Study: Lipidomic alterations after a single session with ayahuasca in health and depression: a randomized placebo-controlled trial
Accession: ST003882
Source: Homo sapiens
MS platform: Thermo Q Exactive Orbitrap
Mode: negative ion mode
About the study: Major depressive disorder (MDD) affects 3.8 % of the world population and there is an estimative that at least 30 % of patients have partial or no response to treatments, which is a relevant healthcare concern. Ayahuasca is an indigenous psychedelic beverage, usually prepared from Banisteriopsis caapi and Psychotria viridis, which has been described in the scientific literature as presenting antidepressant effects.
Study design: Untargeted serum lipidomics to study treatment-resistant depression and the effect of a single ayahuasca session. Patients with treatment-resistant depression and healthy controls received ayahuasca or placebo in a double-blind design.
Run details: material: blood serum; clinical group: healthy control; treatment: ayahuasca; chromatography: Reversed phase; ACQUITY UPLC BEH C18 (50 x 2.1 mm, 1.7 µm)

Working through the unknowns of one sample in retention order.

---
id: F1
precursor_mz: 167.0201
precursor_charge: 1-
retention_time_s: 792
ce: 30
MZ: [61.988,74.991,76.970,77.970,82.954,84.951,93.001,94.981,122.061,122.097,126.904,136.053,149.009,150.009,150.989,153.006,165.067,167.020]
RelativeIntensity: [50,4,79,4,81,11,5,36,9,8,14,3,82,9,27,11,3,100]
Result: Probably not a sample metabolite as such: magnesium adduct ion, MgC3H10NO3Cl-.

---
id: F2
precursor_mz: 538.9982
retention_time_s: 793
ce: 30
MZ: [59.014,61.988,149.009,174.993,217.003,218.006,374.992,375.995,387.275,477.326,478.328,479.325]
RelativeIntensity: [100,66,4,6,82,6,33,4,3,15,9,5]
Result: Low-mass fragments fit 59.014 C2H3O2-.

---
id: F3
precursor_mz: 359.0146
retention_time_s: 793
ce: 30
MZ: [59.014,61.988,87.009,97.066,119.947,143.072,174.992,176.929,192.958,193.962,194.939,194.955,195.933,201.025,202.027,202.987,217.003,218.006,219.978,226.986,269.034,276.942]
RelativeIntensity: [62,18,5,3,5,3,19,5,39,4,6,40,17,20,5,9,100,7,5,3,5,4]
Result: Low-mass fragments fit 87.009 C3H3O3-, 59.014 C2H3O2-.
